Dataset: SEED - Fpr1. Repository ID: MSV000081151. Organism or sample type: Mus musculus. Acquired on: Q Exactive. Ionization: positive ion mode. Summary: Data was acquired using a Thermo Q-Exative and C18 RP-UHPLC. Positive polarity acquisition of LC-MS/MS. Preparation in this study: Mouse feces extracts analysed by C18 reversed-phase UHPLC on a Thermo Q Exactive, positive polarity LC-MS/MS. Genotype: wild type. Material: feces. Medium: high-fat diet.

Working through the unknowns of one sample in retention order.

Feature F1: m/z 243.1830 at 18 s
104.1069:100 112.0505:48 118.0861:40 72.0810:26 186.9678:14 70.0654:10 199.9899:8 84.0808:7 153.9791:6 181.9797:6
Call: Small ions: 118.0861 C5H12NO2+, 112.0505 C4H6N3O+, 104.1069 C5H14NO+, 84.0808 C5H10N+, 72.0810 C4H10N+, 70.0654 C4H8N+. No formula scored well. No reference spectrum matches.

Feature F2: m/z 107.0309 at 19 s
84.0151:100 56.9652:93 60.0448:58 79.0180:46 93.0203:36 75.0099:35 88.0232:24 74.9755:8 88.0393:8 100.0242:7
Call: No formula scored well. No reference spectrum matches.

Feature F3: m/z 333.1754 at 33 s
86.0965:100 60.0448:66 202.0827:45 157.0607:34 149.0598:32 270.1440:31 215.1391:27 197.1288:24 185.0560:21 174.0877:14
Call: [M+H]+ of C13H24N4O6; a weak lead is Leu-Asn-Ser, CC(C)CC(N)C(=O)NC(CC(N)=O)C(=O)NC(CO)C(=O)O or something close to it.
Peak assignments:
m/z 60.0448 C2H6NO+
m/z 86.0965 C5H12N+
m/z 149.0598 C9H9O2+
m/z 157.0607 C6H9N2O3+
m/z 174.0877 C6H12N3O3+
m/z 185.0560 C7H9N2O4+
m/z 197.1288 C10H17N2O2+
m/z 202.0827 C7H12N3O4+
m/z 215.1391 C10H19N2O3+
m/z 270.1440 C12H20N3O4+ (loss of CH5NO2)

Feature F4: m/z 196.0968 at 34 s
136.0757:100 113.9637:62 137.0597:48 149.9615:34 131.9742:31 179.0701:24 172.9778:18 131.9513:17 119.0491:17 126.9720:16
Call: Composition C10H14NO3+; not identified further. This scan alone may not settle the call.

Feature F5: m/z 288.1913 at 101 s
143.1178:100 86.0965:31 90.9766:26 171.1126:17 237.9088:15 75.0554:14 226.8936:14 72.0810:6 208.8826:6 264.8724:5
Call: Likely formula C13H25N3O4 ([M+H]+, ion C13H26N3O4+). This scan alone may not settle the call.
Peak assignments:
m/z 72.0810 C4H10N+
m/z 75.0554 C2H7N2O+
m/z 86.0965 C5H12N+
m/z 143.1178 C7H15N2O+
m/z 171.1126 C8H15N2O2+

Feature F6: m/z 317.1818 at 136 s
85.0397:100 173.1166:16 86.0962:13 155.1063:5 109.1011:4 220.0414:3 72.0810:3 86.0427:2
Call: Candidate ion formulas, none certain: C13H25N4O5+ 0.71. Top candidate: [M+H]+ of C13H24N4O5. If C13H25N4O5+: assigned ions: 173.1166 C9H17O3+, 155.1063 C9H15O2+, 109.1011 C8H13+, 86.0962 C5H12N+, 85.0397 C3H5N2O+. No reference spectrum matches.

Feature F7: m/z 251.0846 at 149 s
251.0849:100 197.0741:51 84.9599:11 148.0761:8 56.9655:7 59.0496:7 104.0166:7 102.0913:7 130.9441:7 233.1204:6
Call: Composition C12H15N2O2S+; not identified further. This scan alone may not settle the call.
Peak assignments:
m/z 59.0496 C3H7O+
m/z 104.0166 C3H6NOS+
m/z 148.0761 C9H10NO+
m/z 197.0741 C9H13N2OS+ (loss of C3H2O)
m/z 251.0849 C12H15N2O2S+ (precursor)

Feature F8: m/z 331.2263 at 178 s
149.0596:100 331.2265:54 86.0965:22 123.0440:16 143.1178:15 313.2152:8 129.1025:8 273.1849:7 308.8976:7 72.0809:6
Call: Small ions: 143.1178 C7H15N2O+, 129.1025 C6H13N2O+, 123.0440 C7H7O2+, 86.0965 C5H12N+, 72.0809 C4H10N+. No formula scored well. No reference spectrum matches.

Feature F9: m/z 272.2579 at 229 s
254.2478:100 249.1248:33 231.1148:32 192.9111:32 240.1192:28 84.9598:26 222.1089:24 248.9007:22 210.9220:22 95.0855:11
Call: Tentative composition C16H34NO2+. Much of the strong signal is not assigned to this ion.

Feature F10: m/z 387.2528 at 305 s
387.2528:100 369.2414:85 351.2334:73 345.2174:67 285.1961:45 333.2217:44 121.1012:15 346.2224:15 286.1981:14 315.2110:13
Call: Likely formula C24H34O4 ([M+H]+, ion C24H35O4+).
Peak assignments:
m/z 121.1012 C9H13+
m/z 315.2110 C24H27+ (loss of H8O4)
m/z 333.2217 C24H29O+ (loss of 3 H2O)
m/z 369.2414 C24H33O3+ (loss of H2O)
m/z 387.2528 C24H35O4+ (precursor)
Candidates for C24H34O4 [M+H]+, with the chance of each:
Bufalin, CC12CCC(O)CC1CCC1C2CCC2(C)C(c3ccc(=O)oc3)CCC12O (0.30)
CC12CCC(O)CC1CCC1C2CCC2(C)C3CCC12OC=C3C=CC(=O)O (0.09)
3,12-Dioxo-5beta-chol-14-en-24-oic Acid, CC(CCC(=O)O)C1CC=C2C3CCC4CC(=O)CCC4(C)C3CC(=O)C21C (0.09)
CC12CCC3(CO3)CC1CCC1C2CCC2(C)C(C3=CC(=O)OC3)CCC12O (0.06)
CC12CCC3C(C4CC4C4(O)CC(O)CCC34C)C1C1CC1C2(O)C#CCO (0.04)
other (0.42)

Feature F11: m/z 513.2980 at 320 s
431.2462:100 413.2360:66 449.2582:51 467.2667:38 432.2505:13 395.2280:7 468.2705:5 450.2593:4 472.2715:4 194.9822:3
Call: Tentative composition C29H46KO5+. Another ion of the same compound would help confirm this. Much of the strong signal is not assigned to this ion.

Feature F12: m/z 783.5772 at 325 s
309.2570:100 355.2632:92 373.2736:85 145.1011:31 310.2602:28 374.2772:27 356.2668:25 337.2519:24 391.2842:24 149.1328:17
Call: Tentative composition C48H79O8+.
Peak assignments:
m/z 145.1011 C11H13+
m/z 149.1328 C11H17+
m/z 309.2570 C23H33+
m/z 337.2519 C24H33O+
m/z 355.2632 C24H35O2+
m/z 373.2736 C24H37O3+
m/z 391.2842 C24H39O4+
Candidates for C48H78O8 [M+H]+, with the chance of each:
CC(CCC(=O)OC1CCC2(C)C(C1)CC(O)C1C2CC(O)C2(C)C(C(C)CCC(=O)O)CCC12)C1CCC2C3CCC4CC(O)CCC4(C)C3CC(O)C12C (0.29)
CC(CCC(=O)O)C1CCC2C3C(O)CC4CC(OC(=O)CCC(C)C5CCC6C7C(O)CC8CC(O)CCC8(C)C7CC(O)C56C)CCC4(C)C3CCC12C (0.14)
CC(CCC(=O)OC1CCC2(C)C(C1)CC(O)C1C2CC(O)C2(C)C(C(C)CCC(=O)O)CCC12)C1CCC2C3C(O)CC4CC(O)CCC4(C)C3CCC12C (0.04)
other (0.53)

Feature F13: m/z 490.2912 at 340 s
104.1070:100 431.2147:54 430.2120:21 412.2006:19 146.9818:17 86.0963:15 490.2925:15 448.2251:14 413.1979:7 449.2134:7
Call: Likely the lipid LPC 14:0 (C22H46NO7P, [M+Na]+). Another ion of the same compound would help confirm this.
Peak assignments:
m/z 86.0963 C5H12N+
m/z 104.1070 C5H14NO+
m/z 146.9818 C2H5NaO4P+
m/z 490.2925 C22H46NNaO7P+ (precursor)
